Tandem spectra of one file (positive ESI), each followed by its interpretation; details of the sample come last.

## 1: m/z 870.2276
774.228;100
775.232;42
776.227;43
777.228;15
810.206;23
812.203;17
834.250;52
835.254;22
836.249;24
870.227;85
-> Precursor loses HCl to 834.250, C2H4O2 to 810.206. No formula scored well. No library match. It comes off at 3.6 min.

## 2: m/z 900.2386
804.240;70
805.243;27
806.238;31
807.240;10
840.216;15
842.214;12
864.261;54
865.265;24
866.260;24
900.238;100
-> Precursor loses HCl to 864.261, C2H4O2 to 840.216. No formula scored well. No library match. It comes off at 2.7 min.

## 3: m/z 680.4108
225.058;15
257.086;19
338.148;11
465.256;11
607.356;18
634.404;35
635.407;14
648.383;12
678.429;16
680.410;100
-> Precursor loses CH4O to 648.383, CH2O2 to 634.404. No formula scored well. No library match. It comes off at 2.6 min.

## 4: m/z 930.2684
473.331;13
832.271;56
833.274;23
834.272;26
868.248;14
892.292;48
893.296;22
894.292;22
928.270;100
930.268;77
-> Precursor loses HCl to 894.292. No formula scored well. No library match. It comes off at 3.4 min.

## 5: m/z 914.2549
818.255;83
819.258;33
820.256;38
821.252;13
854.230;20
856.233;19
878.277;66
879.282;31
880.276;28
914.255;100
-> Precursor loses HCl to 878.277, C2H4O2 to 854.230. No formula scored well. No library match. It comes off at 3.2 min.

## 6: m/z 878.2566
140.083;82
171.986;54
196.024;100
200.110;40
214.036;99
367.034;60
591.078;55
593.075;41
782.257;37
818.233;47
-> Precursor loses C2H4O2 to 818.233. No formula scored well. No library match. It comes off at 2.7 min.

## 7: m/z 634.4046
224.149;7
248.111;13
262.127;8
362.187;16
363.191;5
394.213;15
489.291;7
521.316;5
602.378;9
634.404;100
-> Precursor loses CH4O to 602.378. No formula scored well. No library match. It comes off at 3.3 min.

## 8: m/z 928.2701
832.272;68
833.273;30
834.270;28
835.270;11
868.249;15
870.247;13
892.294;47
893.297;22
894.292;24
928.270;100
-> Precursor loses HCl to 892.294, C2H4O2 to 868.249. No formula scored well. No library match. It comes off at 3.5 min.

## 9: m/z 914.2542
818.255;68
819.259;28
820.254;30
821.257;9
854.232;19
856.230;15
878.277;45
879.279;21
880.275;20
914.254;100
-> Precursor loses HCl to 878.277, C2H4O2 to 854.232. No formula scored well. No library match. It comes off at 3.1 min.

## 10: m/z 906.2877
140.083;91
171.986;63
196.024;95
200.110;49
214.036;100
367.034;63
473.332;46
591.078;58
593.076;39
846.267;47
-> Precursor loses C2H4O2 to 846.267. No formula scored well. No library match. It comes off at 3.4 min.

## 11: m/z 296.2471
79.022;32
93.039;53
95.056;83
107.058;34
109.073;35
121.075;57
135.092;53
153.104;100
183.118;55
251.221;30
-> No formula scored well. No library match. It comes off at 2.2 min.

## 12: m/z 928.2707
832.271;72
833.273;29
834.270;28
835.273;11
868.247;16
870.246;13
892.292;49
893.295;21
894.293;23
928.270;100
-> Precursor loses HCl to 892.292, C2H4O2 to 868.247. No formula scored well. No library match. It comes off at 3.5 min.

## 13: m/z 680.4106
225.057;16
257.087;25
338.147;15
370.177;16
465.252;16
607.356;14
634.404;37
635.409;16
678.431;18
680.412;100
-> Precursor loses CH2O2 to 634.404. No formula scored well. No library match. It comes off at 2.5 min.

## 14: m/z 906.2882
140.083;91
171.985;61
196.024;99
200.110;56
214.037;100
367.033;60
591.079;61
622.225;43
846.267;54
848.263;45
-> Precursor loses C2H4O2 to 846.267. No formula scored well. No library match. It comes off at 3.5 min.

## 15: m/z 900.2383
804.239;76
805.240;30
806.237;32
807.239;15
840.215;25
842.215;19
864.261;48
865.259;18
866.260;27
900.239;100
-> Precursor loses HCl to 864.261, C2H4O2 to 840.215. No formula scored well. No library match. It comes off at 2.6 min.

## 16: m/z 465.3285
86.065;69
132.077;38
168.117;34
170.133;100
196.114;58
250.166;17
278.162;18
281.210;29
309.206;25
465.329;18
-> No formula scored well. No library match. It comes off at 3.0 min.

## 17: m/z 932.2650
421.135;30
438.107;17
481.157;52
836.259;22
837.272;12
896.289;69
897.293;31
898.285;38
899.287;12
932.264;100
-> Precursor loses HCl to 896.289. No formula scored well. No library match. It comes off at 2.5 min.

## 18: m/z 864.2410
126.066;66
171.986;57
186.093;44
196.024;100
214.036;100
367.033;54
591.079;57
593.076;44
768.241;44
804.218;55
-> Precursor loses C2H4O2 to 804.218. Small ions: 126.066 C5H8N3O+. No formula scored well. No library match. It comes off at 2.3 min.

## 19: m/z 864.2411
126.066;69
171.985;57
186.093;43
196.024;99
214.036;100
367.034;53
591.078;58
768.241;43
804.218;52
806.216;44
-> Precursor loses C2H4O2 to 804.218. Small ions: 126.066 C5H8N3O+. No formula scored well. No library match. It comes off at 2.3 min.

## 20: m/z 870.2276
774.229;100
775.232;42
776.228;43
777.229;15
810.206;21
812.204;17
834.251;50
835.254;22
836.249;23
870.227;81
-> Precursor loses HCl to 834.251, C2H4O2 to 810.206. No formula scored well. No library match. It comes off at 3.6 min.

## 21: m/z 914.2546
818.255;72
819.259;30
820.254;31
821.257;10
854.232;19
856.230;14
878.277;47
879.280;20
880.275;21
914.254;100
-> Precursor loses HCl to 878.277, C2H4O2 to 854.232. No formula scored well. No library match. It comes off at 3.1 min.

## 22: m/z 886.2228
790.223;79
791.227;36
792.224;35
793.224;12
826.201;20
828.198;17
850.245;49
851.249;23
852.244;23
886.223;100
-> Precursor loses HCl to 850.245, C2H4O2 to 826.201. No formula scored well. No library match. It comes off at 2.2 min.

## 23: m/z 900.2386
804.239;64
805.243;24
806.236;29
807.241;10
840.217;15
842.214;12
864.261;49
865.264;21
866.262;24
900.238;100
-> Precursor loses HCl to 864.261, C2H4O2 to 840.217. No formula scored well. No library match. It comes off at 2.7 min.

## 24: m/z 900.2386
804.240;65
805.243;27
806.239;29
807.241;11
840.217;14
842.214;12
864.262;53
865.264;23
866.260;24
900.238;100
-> Precursor loses HCl to 864.262, C2H4O2 to 840.217. No formula scored well. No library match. It comes off at 2.7 min.

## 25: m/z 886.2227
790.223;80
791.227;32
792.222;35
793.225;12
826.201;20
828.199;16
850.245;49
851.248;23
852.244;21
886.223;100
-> Precursor loses HCl to 850.245, C2H4O2 to 826.201. No formula scored well. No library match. It comes off at 2.2 min.

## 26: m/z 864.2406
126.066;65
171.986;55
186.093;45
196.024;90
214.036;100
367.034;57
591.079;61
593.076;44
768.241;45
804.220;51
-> Precursor loses C2H4O2 to 804.220. Small ions: 126.066 C5H8N3O+. No formula scored well. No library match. It comes off at 2.2 min.

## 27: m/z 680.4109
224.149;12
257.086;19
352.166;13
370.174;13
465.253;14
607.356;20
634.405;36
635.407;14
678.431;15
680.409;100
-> Precursor loses CH2O2 to 634.405. No formula scored well. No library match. It comes off at 2.6 min.

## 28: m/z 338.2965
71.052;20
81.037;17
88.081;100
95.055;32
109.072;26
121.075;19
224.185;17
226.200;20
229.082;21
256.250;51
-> No formula scored well. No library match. It comes off at 3.3 min.

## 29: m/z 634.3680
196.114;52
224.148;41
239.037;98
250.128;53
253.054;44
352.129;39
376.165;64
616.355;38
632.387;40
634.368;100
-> Precursor loses H2O to 616.355. No formula scored well. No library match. It comes off at 2.6 min.

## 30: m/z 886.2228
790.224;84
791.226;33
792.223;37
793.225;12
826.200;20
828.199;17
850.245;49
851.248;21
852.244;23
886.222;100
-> Precursor loses HCl to 850.245, C2H4O2 to 826.200. No formula scored well. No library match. It comes off at 2.3 min.

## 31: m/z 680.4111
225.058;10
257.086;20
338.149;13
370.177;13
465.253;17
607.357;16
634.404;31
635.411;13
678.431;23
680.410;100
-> Precursor loses CH2O2 to 634.404. No formula scored well. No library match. It comes off at 2.5 min.

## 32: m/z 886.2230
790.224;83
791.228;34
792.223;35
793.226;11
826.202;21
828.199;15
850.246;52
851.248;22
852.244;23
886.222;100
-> Precursor loses HCl to 850.246, C2H4O2 to 826.202. No formula scored well. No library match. It comes off at 2.2 min.

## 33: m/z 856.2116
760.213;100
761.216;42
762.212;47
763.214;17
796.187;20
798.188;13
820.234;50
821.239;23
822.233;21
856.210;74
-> Precursor loses HCl to 820.234, C2H4O2 to 796.187. No formula scored well. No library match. It comes off at 3.3 min.

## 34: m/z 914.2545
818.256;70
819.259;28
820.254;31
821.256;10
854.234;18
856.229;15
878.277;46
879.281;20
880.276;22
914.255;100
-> Precursor loses HCl to 878.277, C2H4O2 to 854.234. No formula scored well. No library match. It comes off at 3.1 min.

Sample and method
Source: Moorena bouillonii
Mass spectrometer: impact HD
Sample metadata: setting: Paracel Islands; material: cyanobacterial biomass; shrimp association: shrimp; extract: dichloromethane-methanol (2:1); latitude and longitude as deposited: 16.85 N, 112.35 E
Project: Moorena bouillonii extracts
